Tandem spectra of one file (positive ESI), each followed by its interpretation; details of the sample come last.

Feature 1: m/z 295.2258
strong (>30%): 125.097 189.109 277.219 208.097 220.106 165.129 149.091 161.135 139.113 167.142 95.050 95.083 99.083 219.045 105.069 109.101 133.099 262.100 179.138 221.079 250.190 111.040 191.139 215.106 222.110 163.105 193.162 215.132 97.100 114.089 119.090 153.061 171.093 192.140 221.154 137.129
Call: Ion formula C18H31O3+; adduct and structure open. Much of the strong signal is not assigned to this ion. Eluted at 4.3 min.

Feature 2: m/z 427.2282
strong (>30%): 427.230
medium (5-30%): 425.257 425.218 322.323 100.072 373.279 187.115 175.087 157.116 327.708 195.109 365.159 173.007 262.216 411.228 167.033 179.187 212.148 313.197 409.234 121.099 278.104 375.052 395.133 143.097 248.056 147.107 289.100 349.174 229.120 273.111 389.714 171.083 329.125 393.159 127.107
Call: Ion formula C20H36NaO8+; adduct and structure open. This ion alone may not settle the call. Eluted at 4.3 min.

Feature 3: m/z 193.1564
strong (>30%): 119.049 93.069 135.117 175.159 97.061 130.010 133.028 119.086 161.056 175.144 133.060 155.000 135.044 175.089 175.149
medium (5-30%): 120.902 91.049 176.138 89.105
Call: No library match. No formula scored well. Small ions: 135.117 C10H15+, 93.069 C7H9+. Eluted at 4.4 min.

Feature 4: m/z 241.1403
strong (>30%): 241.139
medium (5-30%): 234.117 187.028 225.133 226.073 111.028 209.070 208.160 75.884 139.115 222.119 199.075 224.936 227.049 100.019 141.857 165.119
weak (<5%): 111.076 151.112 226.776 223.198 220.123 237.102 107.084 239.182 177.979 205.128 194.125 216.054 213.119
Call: Ion formula C11H22NaO4+; adduct and structure open. This ion alone may not settle the call. Eluted at 4.4 min.

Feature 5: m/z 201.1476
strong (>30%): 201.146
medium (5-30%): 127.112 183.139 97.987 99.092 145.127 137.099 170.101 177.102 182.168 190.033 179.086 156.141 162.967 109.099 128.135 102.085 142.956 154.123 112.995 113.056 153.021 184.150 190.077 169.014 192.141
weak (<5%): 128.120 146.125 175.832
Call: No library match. No formula scored well. Small ions: 154.123 C9H16NO+. Eluted at 4.4 min.

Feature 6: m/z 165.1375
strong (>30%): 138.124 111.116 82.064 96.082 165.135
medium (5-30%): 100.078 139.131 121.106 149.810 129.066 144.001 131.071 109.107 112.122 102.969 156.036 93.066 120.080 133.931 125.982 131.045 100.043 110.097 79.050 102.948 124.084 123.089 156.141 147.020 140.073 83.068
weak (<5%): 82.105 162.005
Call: Ion formula probably C10H17N2+. This scan alone may not settle the call. Much of the strong signal is not assigned to this ion. Eluted at 4.4 min.

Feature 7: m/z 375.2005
strong (>30%): 229.144 [C12H21O4+] 357.192 [C18H29O7+ (H2O lost)] 211.132 [C12H19O3+]
medium (5-30%): 129.055 [C6H9O3+] 111.045 [C6H7O2+] 247.151 101.060 [C5H9O2+] 230.147 147.065 [C6H11O4+] 83.085 [C6H11+] 340.173 212.139 358.195 101.097 339.179 [C18H27O6+ (2 H2O lost)]
weak (<5%): 130.057 115.081 359.234 361.212 342.196 199.075 112.056 133.089 229.066 253.110 356.144
Call: Ion C18H31O8+, likely [M+H]+ of C18H30O8; structure open. Confidence 0.88. Eluted at 4.4 min.
Ranked candidates for C18H30O8 [M+H]+: 29% C=CC(=O)OCC(O)COCCCCCCOCC(O)COC(=O)C=C; 8% 6-[6-(5-carboxypentanoyloxy)hexoxy]-6-oxohexanoic acid, O=C(O)CCCCC(=O)OCCCCCCOC(=O)CCCCC(=O)O; 3% CC1=C(OC2OC(C)C(O)C(O)C2O)CC(C(C)C(O)C(C)C)OC1=O; 60% not listed

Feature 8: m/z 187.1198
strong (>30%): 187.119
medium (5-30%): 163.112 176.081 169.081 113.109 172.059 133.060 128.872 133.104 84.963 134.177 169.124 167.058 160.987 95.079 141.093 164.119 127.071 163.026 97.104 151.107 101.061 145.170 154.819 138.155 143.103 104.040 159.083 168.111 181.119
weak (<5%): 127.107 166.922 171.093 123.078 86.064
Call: Ion formula C10H16N2Na+; adduct and structure open. This ion alone may not settle the call. Eluted at 4.4 min.

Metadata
Species: Homo sapiens
Acquired on: maXis
Material: skin swab, ring finger
Clinical group: healthy
Extract: ethanol-water (1:1)
Method: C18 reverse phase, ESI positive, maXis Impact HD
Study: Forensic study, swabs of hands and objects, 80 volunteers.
